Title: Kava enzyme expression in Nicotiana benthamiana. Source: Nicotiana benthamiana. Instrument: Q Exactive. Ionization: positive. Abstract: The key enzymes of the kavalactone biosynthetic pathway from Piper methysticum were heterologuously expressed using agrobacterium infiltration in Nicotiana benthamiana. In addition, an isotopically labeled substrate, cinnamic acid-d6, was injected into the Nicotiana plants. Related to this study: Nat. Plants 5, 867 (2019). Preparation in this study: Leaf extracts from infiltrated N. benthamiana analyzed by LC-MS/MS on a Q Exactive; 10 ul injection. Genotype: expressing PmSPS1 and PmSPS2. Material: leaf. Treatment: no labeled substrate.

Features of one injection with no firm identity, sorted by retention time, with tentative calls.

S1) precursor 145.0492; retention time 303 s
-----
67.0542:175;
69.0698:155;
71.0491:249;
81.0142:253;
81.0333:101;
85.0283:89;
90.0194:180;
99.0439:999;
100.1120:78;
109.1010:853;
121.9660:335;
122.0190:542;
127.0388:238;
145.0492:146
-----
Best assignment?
The ion is C6H9O4+. Much of the strong signal is not assigned to this ion.

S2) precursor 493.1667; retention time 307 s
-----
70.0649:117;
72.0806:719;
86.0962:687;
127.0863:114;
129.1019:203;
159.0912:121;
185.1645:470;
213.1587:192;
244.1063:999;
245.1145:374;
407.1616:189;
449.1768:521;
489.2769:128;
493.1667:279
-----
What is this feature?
Mass differences fit CO2 to 449.1768. Low-mass fragments fit 159.0912 C10H11N2+, 129.1019 C6H13N2O+, 127.0863 C6H11N2O+, 86.0962 C5H12N+, 72.0806 C4H10N+, 70.0649 C4H8N+. Possible markers: 86.0962 (leucine or isoleucine immonium). Ranked ion formulas (unconfirmed): C20H25N6O9+ (score 0.15, explains 87%). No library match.

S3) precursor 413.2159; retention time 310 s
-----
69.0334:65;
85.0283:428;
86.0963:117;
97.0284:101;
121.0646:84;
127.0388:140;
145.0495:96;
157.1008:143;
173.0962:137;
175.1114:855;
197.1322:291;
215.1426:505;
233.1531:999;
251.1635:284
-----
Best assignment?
Mass differences fit C6H10O5 to 251.1635, C6H12O6 to 233.1531. Low-mass fragments fit 157.1008 C12H13+, 145.0495 C6H9O4+, 127.0388 C6H7O3+, 121.0646 C8H9O+, 97.0284 C5H5O2+, 86.0963 C5H12N+, 85.0283 C4H5O2+, 69.0334 C4H5O+. No confident formula. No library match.

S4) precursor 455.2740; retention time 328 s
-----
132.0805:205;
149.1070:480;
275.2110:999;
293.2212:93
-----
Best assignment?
C23H39N2O7+; most likely C23H38N2O7 as [M+H]+. No structure assigned. Estimated probability 0.80.
Assigned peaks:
293.2212 = C17H29N2O2+
275.2110 = C17H27N2O+
149.1070 = C9H13N2+
132.0805 = C9H10N+

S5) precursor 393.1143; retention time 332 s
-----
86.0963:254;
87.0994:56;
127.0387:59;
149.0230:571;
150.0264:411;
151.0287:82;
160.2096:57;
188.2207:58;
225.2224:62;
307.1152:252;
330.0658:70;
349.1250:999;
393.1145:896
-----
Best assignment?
Mass differences fit CO2 to 349.1250, C3H2O3 to 307.1152. Low-mass fragments fit 127.0387 C6H7O3+, 86.0963 C5H12N+. Possible markers: 86.0963 (leucine or isoleucine immonium). No confident formula. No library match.

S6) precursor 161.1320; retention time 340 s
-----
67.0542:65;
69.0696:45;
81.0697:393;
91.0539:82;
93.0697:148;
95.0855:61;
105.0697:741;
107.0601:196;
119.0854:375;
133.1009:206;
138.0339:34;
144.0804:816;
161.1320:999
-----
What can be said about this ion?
The ion is C12H17+. Estimated probability 0.99.
Assigned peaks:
161.1320 = precursor
133.1009 = C10H13+ (C2H4 lost)
119.0854 = C9H11+ (C3H6 lost)
105.0697 = C8H9+ (C4H8 lost)
95.0855 = C7H11+ (C5H6 lost)
93.0697 = C7H9+ (C5H8 lost)
91.0539 = C7H7+ (C5H10 lost)
81.0697 = C6H9+ (C6H8 lost)
69.0696 = C5H9+ (C7H8 lost)
67.0542 = C5H7+ (C7H10 lost)

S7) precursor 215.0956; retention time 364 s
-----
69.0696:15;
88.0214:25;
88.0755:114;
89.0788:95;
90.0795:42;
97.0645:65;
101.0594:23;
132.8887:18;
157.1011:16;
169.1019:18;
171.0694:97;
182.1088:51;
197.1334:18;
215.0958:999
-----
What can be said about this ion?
C8H15N4OS+; most likely C8H14N4OS as [M+H]+. No structure assigned. Estimated probability 0.72.
Assigned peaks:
215.0958 = precursor
171.0694 = C6H11N4S+ (C2H4O lost)
97.0645 = C6H9O+
88.0755 = C4H10NO+
88.0214 = C3H6NS+
69.0696 = C5H9+

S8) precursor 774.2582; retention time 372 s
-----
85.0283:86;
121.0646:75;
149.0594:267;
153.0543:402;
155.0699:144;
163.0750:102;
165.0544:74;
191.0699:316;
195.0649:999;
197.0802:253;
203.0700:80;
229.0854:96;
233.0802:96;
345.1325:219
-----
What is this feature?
Best ion formula, uncertain: C37H44NO17+. Estimated probability 0.74.
Assigned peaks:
345.1325 = C19H21O6+
233.0802 = C13H13O4+
229.0854 = C14H13O3+
203.0700 = C12H11O3+
197.0802 = C10H13O4+
195.0649 = C10H11O4+
191.0699 = C11H11O3+
165.0544 = C9H9O3+
163.0750 = C10H11O2+
155.0699 = C8H11O3+
153.0543 = C8H9O3+
149.0594 = C9H9O2+
121.0646 = C8H9O+
85.0283 = C4H5O2+
